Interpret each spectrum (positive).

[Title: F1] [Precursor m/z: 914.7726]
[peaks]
159.098 : 704
245.206 : 634
337.266 : 618
337.279 : 872
339.291 : 663 C21H39O3+
455.386 : 535
597.482 : 804
599.500 : 9999
600.479 : 2780
600.516 : 1953
601.497 : 1440
601.523 : 2171 C39H69O4+
602.512 : 1006 C38H68NO4+
602.538 : 1012 C35H72NO6+
615.515 : 616
616.484 : 529
617.515 : 1529 C39H69O5+
879.710 : 1500
879.751 : 4724 C57H99O6+
880.736 : 3645 C56H98NO6+
881.748 : 1476
897.769 : 535
Result: The ion is C57H104NO7+. Class: Glycerolipids. Eluted at 394 s. Energy setting: 20.

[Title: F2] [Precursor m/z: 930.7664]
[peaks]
251.163 : 3193
261.220 : 4668 C18H29O+
262.228 : 2236
277.218 : 2873 C18H29O2+
477.233 : 2285
505.403 : 2776 C35H53O2+
529.360 : 3305
597.474 : 4497 C35H65O7+
599.500 : 5175
600.492 : 2605
601.466 : 4890 C34H65O8+
601.507 : 4963 C35H69O7+
602.516 : 7197 C38H68NO4+
613.474 : 6991 C35H65O8+
614.472 : 8944
615.492 : 5800 C35H67O8+
616.493 : 4323 C38H66NO5+
617.499 : 3193 C35H69O8+
879.737 : 9999
880.727 : 2414
880.763 : 3261 C53H102NO8+
895.729 : 2925
Result: Tentative composition C57H104NO8+. This scan alone may not settle the call. Eluted at 397 s. Energy setting: 20.

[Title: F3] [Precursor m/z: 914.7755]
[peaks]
161.134 : 898 C12H17+
261.221 : 1346 C18H29O+
337.280 : 1380
339.274 : 778
597.497 : 931
599.474 : 1867 C38H63O5+
599.503 : 6552 C39H67O4+
599.527 : 1930 C36H71O6+
600.497 : 3652 C38H66NO4+
600.522 : 2190 C35H70NO6+
601.531 : 2922
603.549 : 985
604.118 : 1661
614.494 : 2849
615.491 : 1019
616.496 : 1243 C38H66NO5+
879.613 : 891
879.704 : 2822
879.743 : 9999 C57H99O6+
880.693 : 3017
880.752 : 6381 C56H98NO6+
881.770 : 1039
Result: Tentative composition C57H104NO7+. Class: Glycerolipids. Eluted at 395 s. Energy setting: 20.

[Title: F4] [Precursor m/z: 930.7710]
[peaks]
121.099 : 2439
149.133 : 2776 C11H17+
247.247 : 1774
261.227 : 2032
277.220 : 3693 C18H29O2+
438.352 : 1626
597.491 : 4572 C39H65O4+
598.475 : 1806 C34H64NO7+
599.497 : 3288
601.515 : 9999
602.526 : 3344
613.484 : 7236 C39H65O5+
614.447 : 2328
614.490 : 1921
615.480 : 1650
615.502 : 3686 C39H67O5+
879.707 : 1554
879.742 : 7382
880.718 : 2142
880.761 : 3899 C53H102NO8+
895.729 : 1681
896.708 : 1755
Result: Tentative composition C57H104NO8+. Eluted at 397 s. Energy setting: 20.

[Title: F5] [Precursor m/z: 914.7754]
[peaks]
109.105 : 686
169.167 : 544
175.145 : 619
258.222 : 1058 C18H28N+
287.271 : 715
337.280 : 1407
345.311 : 1603
597.489 : 976 C39H65O4+
598.488 : 611 C38H64NO4+
599.508 : 9999 C39H67O4+
600.498 : 3032 C38H66NO4+
600.519 : 826 C35H70NO6+
601.519 : 1767 C39H69O4+
602.510 : 671
615.486 : 932
698.531 : 798
879.678 : 626
879.717 : 3288
879.760 : 3554
880.734 : 5400
881.707 : 712
881.747 : 1752
Result: Tentative composition C57H104NO7+. Eluted at 396 s. Energy setting: 20.

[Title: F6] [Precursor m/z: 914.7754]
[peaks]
135.116 : 688
137.130 : 698
263.214 : 814
338.281 : 1262
339.292 : 1212 C21H39O3+
597.477 : 717 C35H65O7+
599.502 : 9999 C39H67O4+
600.490 : 3083 C34H66NO7+
600.516 : 3733
601.518 : 3003 C39H69O4+
602.487 : 1678
602.520 : 1305
603.517 : 830 C35H71O7+
617.503 : 676
641.557 : 1304 C42H73O4+
668.559 : 1229 C43H74NO4+
879.135 : 772
879.704 : 1448
879.745 : 6620 C57H99O6+
880.730 : 3527
881.753 : 2001
899.629 : 673
Result: Tentative composition C57H104NO7+. Eluted at 393 s. Energy setting: 20.

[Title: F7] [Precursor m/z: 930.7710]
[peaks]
135.116 : 1546 C10H15+
139.115 : 2527
147.122 : 1647
277.218 : 1466 C18H29O2+
317.249 : 1760 C21H33O2+
339.287 : 1887
402.369 : 2129
597.486 : 2732 C39H65O4+
599.503 : 8407 C39H67O4+
599.526 : 3733 C36H71O6+
601.513 : 7465
601.646 : 1987
601.723 : 2242
602.527 : 1752
613.481 : 3005 C39H65O5+
615.478 : 2866
615.517 : 2401 C36H71O7+
879.740 : 4399
880.706 : 9999
880.758 : 4072
896.753 : 1803
930.782 : 2001 precursor
Result: Tentative composition C57H104NO8+. This scan alone may not settle the call. Eluted at 398 s. Energy setting: 20.

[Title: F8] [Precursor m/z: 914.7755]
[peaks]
111.016 : 497
149.134 : 668 C11H17+
163.147 : 702 C12H19+
261.220 : 562
337.264 : 1137
401.373 : 407
597.493 : 616 C39H65O4+
598.480 : 2435 C38H64NO4+
599.503 : 9999 C39H67O4+
600.503 : 1355 C38H66NO4+
600.525 : 758 C35H70NO6+
601.494 : 471
601.516 : 1140
615.485 : 572
616.480 : 427
767.662 : 457 C50H87O5+
768.566 : 482
879.743 : 4694 C57H99O6+
880.740 : 3791 C56H98NO6+
881.723 : 471
881.760 : 983
898.742 : 362
Result: Tentative composition C57H104NO7+. Class: Glycerolipids. Eluted at 395 s. Energy setting: 20.

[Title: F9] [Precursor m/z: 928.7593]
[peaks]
173.135 : 1538
213.155 : 2013
233.197 : 1577
243.198 : 1499 C14H27O3+
251.197 : 5068
277.216 : 1794 C18H29O2+
337.277 : 1297 C21H37O3+
511.550 : 1775 C34H71O2+
557.452 : 1360
597.487 : 2446 C39H65O4+
599.507 : 6718 C39H67O4+
600.518 : 2722 C35H70NO6+
613.479 : 5834
614.500 : 3430 C35H68NO7+
766.629 : 1932 C45H84NO8+
871.682 : 3864
876.720 : 3193 C56H94NO6+
877.590 : 1360
877.725 : 9999
878.726 : 3693 C56H96NO6+
893.727 : 1932 C57H97O7+
894.759 : 1262
Result: Tentative composition C57H102NO8+. The call may need more than this one scan. Eluted at 381 s. Energy setting: 20.

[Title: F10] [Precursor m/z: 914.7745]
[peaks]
127.112 : 633 C8H15O+
171.110 : 1363
217.203 : 1082
248.247 : 643
263.237 : 1514 C18H31O+
337.282 : 876
359.365 : 1258
373.313 : 774 C25H41O2+
543.470 : 950
591.814 : 827
597.499 : 1344
599.499 : 9901
600.470 : 868 C37H62NO5+
600.504 : 4028
601.509 : 4875 C35H69O7+
602.512 : 682
616.490 : 862
617.510 : 1091
879.738 : 9999
880.706 : 4494
880.757 : 7909
881.731 : 3017
Result: Tentative composition C57H104NO7+. Class: Glycerolipids. Eluted at 395 s. Energy setting: 20.

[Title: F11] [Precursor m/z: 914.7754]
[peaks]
129.064 : 724
133.111 : 1103
149.133 : 716 C11H17+
177.165 : 588 C13H21+
279.228 : 921
337.270 : 1969
339.268 : 997 C24H35O+
543.472 : 796
599.498 : 9999
600.456 : 1210
600.510 : 2053
601.517 : 2942 C39H69O4+
602.519 : 1068
603.521 : 614
615.516 : 835
617.508 : 640
619.500 : 810 C38H67O6+
879.728 : 8080
879.778 : 3940
880.738 : 5942 C56H98NO6+
881.732 : 1629
881.808 : 529
Result: Tentative composition C57H104NO7+. This scan alone may not settle the call. Eluted at 396 s. Energy setting: 20.

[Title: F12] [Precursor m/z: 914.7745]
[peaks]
121.139 : 467
151.148 : 579 C11H19+
189.172 : 407
263.236 : 592 C18H31O+
337.274 : 1539 C21H37O3+
339.277 : 749
487.394 : 473 C35H51O+
597.492 : 1420 C39H65O4+
598.464 : 693
599.508 : 9999 C39H67O4+
600.501 : 2964 C38H66NO4+
600.521 : 1105 C35H70NO6+
601.501 : 1759 C35H69O7+
601.531 : 1197
602.518 : 1682 C38H68NO4+
617.532 : 907
769.673 : 900 C50H89O5+
879.739 : 3069
879.792 : 580
880.714 : 1781
880.759 : 3457
881.725 : 2607
Result: Tentative composition C57H104NO7+. Class: Glycerolipids. Eluted at 395 s. Energy setting: 20.

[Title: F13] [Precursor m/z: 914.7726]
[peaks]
121.108 : 1554
137.136 : 1631
149.131 : 796
163.148 : 991 C12H19+
189.153 : 1262
201.155 : 2690
263.249 : 1446
541.441 : 2456
543.467 : 1534 C32H63O6+
597.481 : 1976 C35H65O7+
598.505 : 991 C35H68NO6+
599.503 : 9999 C39H67O4+
600.479 : 2469
600.510 : 6996
601.514 : 3203
601.641 : 3203
879.707 : 5771
879.736 : 5454
879.773 : 5624
880.736 : 9086 C56H98NO6+
880.781 : 1727
881.747 : 971
Result: Tentative composition C57H104NO7+. This scan alone may not settle the call. Eluted at 394 s. Energy setting: 20.

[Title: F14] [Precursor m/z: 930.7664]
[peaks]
121.098 : 2197
123.118 : 2018 C9H15+
245.210 : 4931
261.219 : 3071
262.228 : 2646
597.480 : 3879 C35H65O7+
598.476 : 2199 C34H64NO7+
599.506 : 4033 C39H67O4+
600.491 : 2780 C34H66NO7+
600.527 : 2578 C35H70NO6+
601.531 : 4079
602.502 : 3020 C34H68NO7+
613.490 : 3942 C39H65O5+
614.492 : 2175
615.480 : 2197
615.515 : 2802
616.473 : 9999
878.731 : 2085 C56H96NO6+
879.722 : 3171
879.769 : 1914
895.722 : 2981
930.764 : 4257
Result: Tentative composition C57H104NO8+. This scan alone may not settle the call. Eluted at 397 s. Energy setting: 20.

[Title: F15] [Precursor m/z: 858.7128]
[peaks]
119.088 : 364
121.098 : 498
123.118 : 312
135.117 : 724 C10H15+
147.116 : 918 C11H15+
161.121 : 960
161.133 : 628 C12H17+
175.144 : 284
184.073 : 2776
189.172 : 375
203.182 : 454 C15H23+
229.188 : 281
233.218 : 249
287.270 : 269
301.277 : 412 C18H37O3+
302.303 : 537
315.297 : 225
397.384 : 9999 C29H49+
398.390 : 5190
399.370 : 298
399.395 : 637
399.947 : 346
Result: [M+NH4]+ of C53H92O7; a weak lead is CCCCCCCCCC=CCCCCCCCC(=O)OCC1OC(OC2CCC3(C)C(=CCC4C3CCC3(C)C(C(C)CCC(C)C(C)C)CCC43)C2)C(O)C(O)C1O or something close to it. Class: Steroids and steroid derivatives. Eluted at 377 s. Energy setting: 20.
Possible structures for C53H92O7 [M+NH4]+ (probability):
  11% CCCCCCCCCC=CCCCCCCC(=O)OCC1OC(OC2CCC3(C)C(=CCC4C3CCC3(C)C(C(C)CCC(CC)C(C)C)CCC43)C2)C(O)C(O)C1O (in silico)
  4% CCCCCCCCCC=CCCCCCCCC(=O)OCC1OC(OC2CCC3(C)C(=CCC4C3CCC3(C)C(C(C)CCC(C)C(C)C)CCC43)C2)C(O)C(O)C1O
  85% something else

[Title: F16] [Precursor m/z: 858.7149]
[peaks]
111.116 : 481 C8H15+
135.114 : 950
147.109 : 599
147.127 : 275
150.138 : 385
151.146 : 343
161.128 : 320
161.138 : 428
175.151 : 420
184.070 : 582
184.078 : 740 C12H10NO+
184.087 : 375
219.151 : 328
229.189 : 774
243.210 : 618 C18H27+
257.220 : 295
315.298 : 1579
391.287 : 509 C24H39O4+
397.383 : 9999 C29H49+
398.384 : 3447
409.297 : 292
598.475 : 473 C34H64NO7+
Result: Tentative composition C53H96NO7+. Class: Steroids and steroid derivatives. Eluted at 378 s. Energy setting: 20.

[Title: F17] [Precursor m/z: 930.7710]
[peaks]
133.103 : 1677 C10H13+
135.118 : 2450 C10H15+
261.214 : 1865
277.217 : 8944 C18H29O2+
339.291 : 2023 C21H39O3+
560.596 : 5829
597.476 : 2434 C35H65O7+
597.507 : 1997 C36H69O6+
599.492 : 1731 C35H67O7+
599.513 : 2634
601.522 : 9999 C39H69O4+
602.521 : 1959 C38H68NO4+
613.462 : 2043
614.463 : 4470 C34H64NO8+
615.474 : 2278
615.514 : 2993
853.756 : 6518 C52H101O8+
878.732 : 2827 C56H96NO6+
879.710 : 2605
879.752 : 4231
880.729 : 2553
930.773 : 3923 precursor
Result: Tentative composition C57H104NO8+. This scan alone may not settle the call. Eluted at 397 s. Energy setting: 20.

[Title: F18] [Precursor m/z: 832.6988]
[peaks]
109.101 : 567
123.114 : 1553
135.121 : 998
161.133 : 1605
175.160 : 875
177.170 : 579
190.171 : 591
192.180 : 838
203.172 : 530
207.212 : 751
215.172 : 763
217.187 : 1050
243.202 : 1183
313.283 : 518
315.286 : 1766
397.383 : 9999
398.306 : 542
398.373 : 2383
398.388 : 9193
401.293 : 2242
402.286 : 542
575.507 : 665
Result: Likely Sitoindoside I, CCCCCCCCCCCCCCCC(=O)OCC1OC(OC2CCC3(C)C(=CCC4C3CCC3(C)C(C(C)CCC(CC)C(C)C)CCC43)C2)C(O)C(O)C1O or a close isomer (C51H90O7, [M+NH4]+). Eluted at 377 s. Energy setting: 20.

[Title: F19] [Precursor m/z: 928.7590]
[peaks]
109.096 : 2512
130.075 : 2408
259.214 : 1849
262.222 : 3469
275.187 : 2408 C14H27O5+
277.219 : 1770 C18H29O2+
278.208 : 3911
317.248 : 2737 C21H33O2+
597.479 : 3986 C35H65O7+
597.502 : 4067
598.480 : 2062
599.496 : 6220 C35H67O7+
599.521 : 2226
600.472 : 7138
600.517 : 2746
613.487 : 9999 C39H65O5+
614.466 : 2292 C34H64NO8+
877.723 : 2369
877.755 : 2427
878.727 : 3874 C56H96NO6+
879.722 : 3103
893.720 : 3237 C57H97O7+
Result: A weak lead: HexCer 51:5;O3, C57H103NO9, [M+H-H2O]+. Eluted at 380 s. Energy setting: 20.

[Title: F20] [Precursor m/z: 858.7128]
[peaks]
109.102 : 423 C8H13+
121.102 : 423 C9H13+
135.116 : 638 C10H15+
147.116 : 595
149.134 : 513 C11H17+
161.134 : 1328 C12H17+
163.147 : 320
165.008 : 361
174.128 : 623 C12H16N+
175.154 : 319
184.072 : 1136
191.177 : 461
203.176 : 342
229.196 : 650 C17H25+
247.237 : 302
391.287 : 678 C24H39O4+
392.292 : 372
397.384 : 9999 C29H49+
398.390 : 4108
399.373 : 887
409.288 : 416 C31H37+
427.298 : 524 C31H39O+
Result: Likely Sitoindoside II, CCCCCCCCC=CCCCCCCCC(=O)OCC1OC(OC2CCC3(C)C(=CCC4C3CCC3(C)C(C(C)CCC(CC)C(C)C)CCC43)C2)C(O)C(O)C1O or a close isomer (C53H92O7, [M+NH4]+). Class: Steroids and steroid derivatives. Eluted at 377 s. Energy setting: 20.
Possible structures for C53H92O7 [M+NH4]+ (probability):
  14% Sitoindoside II, CCCCCCCCC=CCCCCCCCC(=O)OCC1OC(OC2CCC3(C)C(=CCC4C3CCC3(C)C(C(C)CCC(CC)C(C)C)CCC43)C2)C(O)C(O)C1O
  7% CCCCCCCCCC=CCCCCCCCC(=O)OCC1OC(OC2CCC3(C)C(=CCC4C3CCC3(C)C(C(C)CCC(C)C(C)C)CCC43)C2)C(O)C(O)C1O
  79% something else

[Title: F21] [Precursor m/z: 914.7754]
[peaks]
140.173 : 898
162.141 : 843
165.162 : 3635
337.280 : 768
597.487 : 1651 C39H65O4+
599.497 : 9999 C35H67O7+
600.455 : 748
600.507 : 2898 C38H66NO4+
601.499 : 803
601.521 : 837 C39H69O4+
602.514 : 960
615.480 : 1321
617.521 : 1145 C39H69O5+
861.718 : 727
862.674 : 898
877.678 : 1042
878.726 : 1289
879.699 : 1703
879.750 : 7514 C57H99O6+
880.719 : 1443
880.764 : 3100
881.767 : 843
Result: Tentative composition C57H104NO7+. This scan alone may not settle the call. Eluted at 393 s. Energy setting: 20.

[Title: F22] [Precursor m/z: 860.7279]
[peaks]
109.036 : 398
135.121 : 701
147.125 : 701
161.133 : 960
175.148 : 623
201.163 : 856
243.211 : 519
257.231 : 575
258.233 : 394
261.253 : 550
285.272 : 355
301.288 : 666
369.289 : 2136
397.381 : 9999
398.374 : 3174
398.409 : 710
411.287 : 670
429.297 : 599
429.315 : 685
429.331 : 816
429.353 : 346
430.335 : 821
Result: Tentative composition C53H98NO7+. Eluted at 398 s. Energy setting: 20.

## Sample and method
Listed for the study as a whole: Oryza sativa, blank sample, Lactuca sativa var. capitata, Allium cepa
Mass spectrometer: Waters Xevo G2 Q-Tof
Sample: tissue: flower bud, flower; organism: Glehnia littoralis
Project: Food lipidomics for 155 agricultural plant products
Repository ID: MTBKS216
